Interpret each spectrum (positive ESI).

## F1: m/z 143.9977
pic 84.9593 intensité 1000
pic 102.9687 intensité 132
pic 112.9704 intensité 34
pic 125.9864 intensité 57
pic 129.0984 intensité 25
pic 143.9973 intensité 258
Probably not a sample metabolite as such: calcium adduct ion, CaC3H6NO3+. Confidence 0.81. Observed at 12 s.

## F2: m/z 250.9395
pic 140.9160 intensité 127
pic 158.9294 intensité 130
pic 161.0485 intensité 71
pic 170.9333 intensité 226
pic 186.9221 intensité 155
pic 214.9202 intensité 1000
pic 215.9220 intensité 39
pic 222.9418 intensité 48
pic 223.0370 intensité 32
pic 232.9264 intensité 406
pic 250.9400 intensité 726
Likely inorganic or metal-containing ion. Confidence 0.80. Observed at 12 s.

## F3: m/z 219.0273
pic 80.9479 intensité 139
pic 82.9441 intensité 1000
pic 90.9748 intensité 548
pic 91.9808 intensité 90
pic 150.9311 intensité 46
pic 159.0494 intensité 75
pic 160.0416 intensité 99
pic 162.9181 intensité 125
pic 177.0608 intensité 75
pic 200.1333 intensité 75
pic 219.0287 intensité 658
Likely inorganic or metal-containing ion. A better scan would help confirm this. Confidence 0.78. Observed at 14 s.

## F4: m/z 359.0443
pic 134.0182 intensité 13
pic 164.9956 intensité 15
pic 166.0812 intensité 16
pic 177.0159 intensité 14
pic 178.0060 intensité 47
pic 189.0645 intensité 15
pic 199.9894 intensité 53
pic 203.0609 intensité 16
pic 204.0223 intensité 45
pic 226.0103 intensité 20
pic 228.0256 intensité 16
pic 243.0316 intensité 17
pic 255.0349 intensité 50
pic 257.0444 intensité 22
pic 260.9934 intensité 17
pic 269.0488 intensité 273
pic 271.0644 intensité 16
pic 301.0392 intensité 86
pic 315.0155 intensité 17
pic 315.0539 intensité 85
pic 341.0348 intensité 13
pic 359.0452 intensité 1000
Losses from the precursor: CO2 to 315.0539. Tentative formulas, best first: C15H11N4O5S+ (97% of fragment height). Observed at 15 s.

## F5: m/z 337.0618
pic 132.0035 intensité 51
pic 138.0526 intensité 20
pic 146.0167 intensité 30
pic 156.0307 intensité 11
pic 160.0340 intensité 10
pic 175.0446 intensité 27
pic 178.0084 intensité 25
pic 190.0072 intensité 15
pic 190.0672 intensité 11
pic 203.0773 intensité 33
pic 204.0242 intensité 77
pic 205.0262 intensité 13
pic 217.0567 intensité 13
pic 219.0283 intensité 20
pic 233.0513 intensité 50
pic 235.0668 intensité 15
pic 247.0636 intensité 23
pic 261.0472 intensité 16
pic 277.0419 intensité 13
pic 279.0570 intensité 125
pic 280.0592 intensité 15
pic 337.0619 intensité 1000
Losses from the precursor: C2H4O2 to 277.0419. Tentative formulas, best first: C13H13N4O5S+ (100% of fragment height). Observed at 16 s.

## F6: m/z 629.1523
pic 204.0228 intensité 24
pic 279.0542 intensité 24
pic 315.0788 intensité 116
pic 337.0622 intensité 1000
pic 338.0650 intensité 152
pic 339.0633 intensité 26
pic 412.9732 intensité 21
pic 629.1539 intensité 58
Tentative formulas, best first: C30H29O15+ (95% of fragment height). Observed at 17 s.

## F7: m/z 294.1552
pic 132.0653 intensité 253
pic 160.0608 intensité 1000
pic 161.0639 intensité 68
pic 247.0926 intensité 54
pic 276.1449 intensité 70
Likely formula C12H23NO7 ([M+H]+, ion C12H24NO7+). Class: Carboxylic acids and derivatives. Confidence 0.77. Observed at 25 s.
Peak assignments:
132.0653: C5H10NO3+
160.0608: C6H10NO4+
276.1449: C12H22NO6+ (loss of H2O)

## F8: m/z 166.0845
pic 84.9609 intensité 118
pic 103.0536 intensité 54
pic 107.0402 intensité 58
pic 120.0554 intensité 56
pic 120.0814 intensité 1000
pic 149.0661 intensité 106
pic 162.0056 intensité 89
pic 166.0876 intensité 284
Likely formula C9H11NO2 ([M+H]+, ion C9H12NO2+). Confidence 0.84. Observed at 35 s.
Peak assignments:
103.0536: C8H7+ (loss of CH5NO2)
120.0814: C8H10N+ (loss of CH2O2)
166.0876: precursor

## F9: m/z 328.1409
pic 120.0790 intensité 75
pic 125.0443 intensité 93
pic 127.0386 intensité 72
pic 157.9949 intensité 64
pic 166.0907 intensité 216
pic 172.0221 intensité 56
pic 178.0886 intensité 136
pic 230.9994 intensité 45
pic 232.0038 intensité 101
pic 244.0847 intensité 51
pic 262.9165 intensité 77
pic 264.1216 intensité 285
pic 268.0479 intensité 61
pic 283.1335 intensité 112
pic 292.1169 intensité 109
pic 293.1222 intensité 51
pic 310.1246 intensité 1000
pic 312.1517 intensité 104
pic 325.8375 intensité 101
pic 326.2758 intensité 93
Tentative composition C15H22NO7+. Some main peaks are unassigned, so the spectrum may be mixed. Observed at 40 s.

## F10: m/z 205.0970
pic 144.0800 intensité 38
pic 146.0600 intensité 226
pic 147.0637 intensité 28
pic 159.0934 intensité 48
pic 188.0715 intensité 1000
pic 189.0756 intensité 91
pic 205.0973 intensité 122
[M+H]+ of C11H12N2O2, probably Tryptophan, NC(Cc1c[nH]c2ccccc12)C(=O)O. Class: Indoles and derivatives. Confidence 0.84. Observed at 84 s.
Peak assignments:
146.0600: C9H8NO+ (loss of C2H5NO)
159.0934: C10H11N2+ tryptophan immonium
188.0715: C11H10NO2+ (loss of NH3)
205.0973: precursor
Structure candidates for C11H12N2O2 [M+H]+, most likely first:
Tryptophan, NC(Cc1c[nH]c2ccccc12)C(=O)O 84%
not listed 16%

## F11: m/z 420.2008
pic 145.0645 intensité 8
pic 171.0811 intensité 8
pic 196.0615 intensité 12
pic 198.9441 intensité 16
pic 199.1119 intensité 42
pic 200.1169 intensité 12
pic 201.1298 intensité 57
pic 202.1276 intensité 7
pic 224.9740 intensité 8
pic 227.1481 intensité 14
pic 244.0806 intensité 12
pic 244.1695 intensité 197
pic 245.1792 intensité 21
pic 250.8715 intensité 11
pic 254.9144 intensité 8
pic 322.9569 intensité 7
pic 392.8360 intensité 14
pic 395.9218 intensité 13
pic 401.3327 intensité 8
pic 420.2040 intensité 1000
[M+H]+ of C22H29NO7; a weak lead is O=C(O)C1OC(Oc2ccc3c(c2)C24CCCCC2C(C3)NCC4)C(O)C(O)C1O or something close to it. A better scan would help confirm this. Confidence 0.52. Observed at 129 s.
Peak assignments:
145.0645: C10H9O+
171.0811: C12H11O+
196.0615: C9H10NO4+
199.1119: C14H15O+
201.1298: C14H17O+
244.0806: C10H14NO6+
244.1695: C16H22NO+
420.2040: precursor
Structure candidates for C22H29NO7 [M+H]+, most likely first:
O=C(O)C1OC(Oc2ccc3c(c2)C24CCCCC2C(C3)NCC4)C(O)C(O)C1O 52%
not listed 48%

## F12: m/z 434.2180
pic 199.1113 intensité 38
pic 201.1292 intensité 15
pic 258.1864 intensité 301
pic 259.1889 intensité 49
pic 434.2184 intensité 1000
[M+H]+ of C23H31NO7; a weak lead is dextrorphan O-glucuronide, CN1CCC23CCCCC2C1Cc1ccc(OC2OC(C(=O)O)C(O)C(O)C2O)cc13 or something close to it. Class: Morphinans. Confidence 0.68. Observed at 131 s.
Peak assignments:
199.1113: C14H15O+
201.1292: C14H17O+
258.1864: C17H24NO+
434.2184: precursor
Structure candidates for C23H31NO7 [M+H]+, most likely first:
dextrorphan O-glucuronide, CN1CCC23CCCCC2C1Cc1ccc(OC2OC(C(=O)O)C(O)C(O)C2O)cc13 68%
C[N+]1(C2OC(C(=O)[O-])C(O)C(O)C2O)CCC23CCCCC2C1Cc1ccc(O)cc13 (in silico) 3%
not listed 29%

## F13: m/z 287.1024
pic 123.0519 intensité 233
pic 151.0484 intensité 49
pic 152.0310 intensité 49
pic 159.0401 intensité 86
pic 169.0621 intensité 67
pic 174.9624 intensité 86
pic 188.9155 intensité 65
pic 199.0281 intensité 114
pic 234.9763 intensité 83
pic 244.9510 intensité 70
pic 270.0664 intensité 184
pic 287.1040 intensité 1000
Tentatively Phenylacetylglutamine, NC(=O)CCC(NC(=O)Cc1ccccc1)C(=O)O (C13H16N2O4, [M+Na]+). Class: Carboxylic acids and derivatives. A better scan would help confirm this. Confidence 0.52. Observed at 133 s.
Peak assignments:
123.0519: C4H8N2NaO+
152.0310: C5H7NNaO3+
Structure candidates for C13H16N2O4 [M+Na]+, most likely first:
Phenylacetylglutamine, NC(=O)CCC(NC(=O)Cc1ccccc1)C(=O)O 52%
not listed 48%

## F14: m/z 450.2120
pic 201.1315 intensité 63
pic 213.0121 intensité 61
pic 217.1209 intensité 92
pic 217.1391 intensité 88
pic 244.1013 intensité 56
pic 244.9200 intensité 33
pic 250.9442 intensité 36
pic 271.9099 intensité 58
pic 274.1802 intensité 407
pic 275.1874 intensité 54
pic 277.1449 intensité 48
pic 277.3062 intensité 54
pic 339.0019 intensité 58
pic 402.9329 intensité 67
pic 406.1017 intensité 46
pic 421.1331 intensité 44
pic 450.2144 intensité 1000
Likely formula C23H31NO8 ([M+H]+, ion C23H32NO8+). A better scan would help confirm this. Confidence 0.77. Observed at 135 s.
Peak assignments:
217.1209: C14H17O2+
244.1013: C7H18NO8+
274.1802: C17H24NO2+
275.1874: C14H27O5+
277.1449: C16H21O4+
450.2144: precursor
Structure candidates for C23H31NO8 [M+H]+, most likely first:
C[N+]1([O-])CCC23CCCCC2C1Cc1ccc(OC2OC(C(=O)O)C(O)C(O)C2O)cc13 (in silico) 8%
CN1CCC23CCCCC2C1C(O)c1ccc(OC2OC(C(=O)O)C(O)C(O)C2O)cc13 8%
not listed 84%

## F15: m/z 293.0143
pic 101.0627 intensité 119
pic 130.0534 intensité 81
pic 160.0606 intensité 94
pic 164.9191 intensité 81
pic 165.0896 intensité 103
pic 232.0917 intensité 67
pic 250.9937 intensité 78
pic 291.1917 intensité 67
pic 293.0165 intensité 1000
The ion is C9H10N4NaO2S2+. This ion alone may not settle the call. Observed at 148 s.

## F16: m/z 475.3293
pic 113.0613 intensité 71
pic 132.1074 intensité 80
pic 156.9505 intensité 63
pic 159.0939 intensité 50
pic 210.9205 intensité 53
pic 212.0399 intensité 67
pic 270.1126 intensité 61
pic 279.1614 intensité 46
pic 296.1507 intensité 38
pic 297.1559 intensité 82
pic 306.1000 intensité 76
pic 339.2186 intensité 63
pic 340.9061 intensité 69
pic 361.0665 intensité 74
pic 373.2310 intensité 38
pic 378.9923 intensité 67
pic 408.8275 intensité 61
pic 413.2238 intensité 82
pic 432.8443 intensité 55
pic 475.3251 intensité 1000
Tentative composition C24H44N4NaO4+. This ion alone may not settle the call. Observed at 161 s.

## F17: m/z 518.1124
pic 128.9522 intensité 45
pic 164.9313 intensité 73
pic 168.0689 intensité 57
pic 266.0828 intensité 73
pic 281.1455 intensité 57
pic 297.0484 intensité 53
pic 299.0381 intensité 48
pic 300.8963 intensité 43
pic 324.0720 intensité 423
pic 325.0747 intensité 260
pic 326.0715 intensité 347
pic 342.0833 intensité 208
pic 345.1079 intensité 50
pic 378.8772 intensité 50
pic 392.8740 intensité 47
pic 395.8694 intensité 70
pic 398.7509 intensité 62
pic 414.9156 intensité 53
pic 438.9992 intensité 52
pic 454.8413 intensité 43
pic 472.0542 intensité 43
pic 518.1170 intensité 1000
Likely formula C24H21ClFN3O7 ([M+H]+, ion C24H22ClFN3O7+). Class: Benzodiazepines. Confidence 0.80. Observed at 169 s.
Peak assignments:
168.0689: C5H12ClFN3+
281.1455: C18H18FN2+
472.0542: C23H16ClFNO7+ (loss of CH6N2)
518.1170: precursor
Structure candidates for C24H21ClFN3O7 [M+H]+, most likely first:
1-hydroxymidazolam beta-glucuronide, O=C(O)C1OC(OCc2ncc3n2-c2ccc(Cl)cc2C(c2ccccc2F)=NC3)C(O)C(O)C1O 40%
4-hydroxymidazolam beta-glucuronide, Cc1ncc2n1-c1ccc(Cl)cc1C(c1ccccc1F)=NC2OC1OC(C(=O)O)C(O)C(O)C1O 19%
O=C(O)C1OC(OCc2cnc3n2-c2ccc(Cl)cc2C(c2ccccc2F)=NC3)C(O)C(O)C1O 14%
not listed 27%

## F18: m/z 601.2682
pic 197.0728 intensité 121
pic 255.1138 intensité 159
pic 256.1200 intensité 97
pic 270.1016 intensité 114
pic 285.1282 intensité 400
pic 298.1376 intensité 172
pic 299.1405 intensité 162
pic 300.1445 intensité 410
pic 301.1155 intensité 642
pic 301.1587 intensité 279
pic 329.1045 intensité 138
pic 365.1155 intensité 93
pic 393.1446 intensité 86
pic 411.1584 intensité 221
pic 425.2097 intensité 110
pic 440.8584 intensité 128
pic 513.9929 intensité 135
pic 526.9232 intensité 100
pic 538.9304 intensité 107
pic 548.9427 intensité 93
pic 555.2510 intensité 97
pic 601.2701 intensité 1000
Tentative composition C33H37N4O7+. A better scan would help confirm this. Confidence 0.74. Observed at 171 s.
Peak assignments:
197.0728: C12H9N2O+
255.1138: C15H15N2O2+
256.1200: C12H18NO5+
270.1016: C18H12N3+
285.1282: C21H17O+
298.1376: C13H20N3O5+
300.1445: C14H22NO6+
301.1587: C22H21O+
601.2701: precursor

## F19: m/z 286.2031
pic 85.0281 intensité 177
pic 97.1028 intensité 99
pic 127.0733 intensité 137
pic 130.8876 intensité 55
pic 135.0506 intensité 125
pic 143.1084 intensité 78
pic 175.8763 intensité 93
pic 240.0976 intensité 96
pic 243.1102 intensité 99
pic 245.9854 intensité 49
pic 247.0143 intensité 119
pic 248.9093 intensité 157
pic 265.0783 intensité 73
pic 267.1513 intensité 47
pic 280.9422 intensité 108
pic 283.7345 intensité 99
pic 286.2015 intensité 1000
The ion is C15H28NO4+. A better scan would help confirm this. Observed at 173 s.

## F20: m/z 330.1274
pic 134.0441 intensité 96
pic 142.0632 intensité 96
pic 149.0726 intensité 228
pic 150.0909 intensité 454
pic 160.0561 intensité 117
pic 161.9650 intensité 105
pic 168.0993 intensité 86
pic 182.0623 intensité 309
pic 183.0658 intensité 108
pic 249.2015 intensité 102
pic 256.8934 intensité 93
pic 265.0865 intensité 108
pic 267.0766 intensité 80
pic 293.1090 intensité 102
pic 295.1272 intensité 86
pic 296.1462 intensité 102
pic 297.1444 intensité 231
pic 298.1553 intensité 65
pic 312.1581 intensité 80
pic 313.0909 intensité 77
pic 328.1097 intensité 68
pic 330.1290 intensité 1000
[M+H]+ of C17H19N3O2S; probably Ufiprazole, COc1ccc2nc(SCc3ncc(C)c(OC)c3C)[nH]c2c1 or a near isomer. Class: Benzimidazoles. Confidence 0.86. Observed at 175 s.
Peak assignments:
142.0632: C10H8N+
150.0909: C9H12NO+
182.0623: C9H12NOS+
298.1553: C17H20N3O2+ (loss of S)
330.1290: precursor
Structure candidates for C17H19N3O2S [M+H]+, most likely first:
Ufiprazole, COc1ccc2nc(SCc3ncc(C)c(OC)c3C)[nH]c2c1 34%
COc1c(C)cnc(CSc2nc3ccc(O)cc3n2C)c1C (in silico) 3%
COc1c(C)cnc(CSc2nc3cc(O)ccc3n2C)c1C (in silico) 3%
not listed 60%

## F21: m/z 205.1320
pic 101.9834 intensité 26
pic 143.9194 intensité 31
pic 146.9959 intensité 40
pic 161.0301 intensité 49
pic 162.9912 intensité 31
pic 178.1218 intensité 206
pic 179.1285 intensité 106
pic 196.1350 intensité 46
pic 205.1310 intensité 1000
The ion is C10H18N2NaO+. A better scan would help confirm this. Confidence 0.93. Observed at 180 s.
Peak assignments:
178.1218: C9H17NNaO+ (loss of HCN)
205.1310: precursor

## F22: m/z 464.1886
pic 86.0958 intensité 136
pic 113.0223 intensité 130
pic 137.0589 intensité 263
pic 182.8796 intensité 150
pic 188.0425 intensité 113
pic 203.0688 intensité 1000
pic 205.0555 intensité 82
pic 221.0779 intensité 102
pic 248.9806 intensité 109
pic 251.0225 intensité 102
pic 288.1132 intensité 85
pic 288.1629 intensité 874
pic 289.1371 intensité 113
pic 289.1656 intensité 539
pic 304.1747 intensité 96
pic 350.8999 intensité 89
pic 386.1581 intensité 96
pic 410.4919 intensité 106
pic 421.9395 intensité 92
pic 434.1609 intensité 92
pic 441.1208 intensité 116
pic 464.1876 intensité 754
Likely formula C23H29NO9 ([M+H]+, ion C23H30NO9+). Class: Organooxygen compounds. A better scan would help confirm this. Confidence 0.89. Observed at 182 s.
Peak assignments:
86.0958: C5H12N+
113.0223: C5H5O3+
137.0589: C8H9O2+
203.0688: C12H11O3+
288.1629: C17H22NO3+
289.1656: C14H25O6+
386.1581: C21H24NO6+ (loss of C2H6O3)
464.1876: precursor
Structure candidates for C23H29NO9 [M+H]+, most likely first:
COc1cc(C=CC=CC(=O)N2CCCCC2)ccc1OC1OC(C(=O)O)C(O)C(O)C1O (in silico) 17%
not listed 83%

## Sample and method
Species: Homo sapiens
Acquired on: maXis
Preparation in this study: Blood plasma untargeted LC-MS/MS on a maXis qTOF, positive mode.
This injection: method: LC-MS/MS positive mode maXis; time: 240 min after dosing; treatment: probe drugs (omeprazole, dextromethorphan, caffeine, midazolam); clinical group: before antibiotics; material: blood plasma
Project: INN - Drug Metabolism Blood
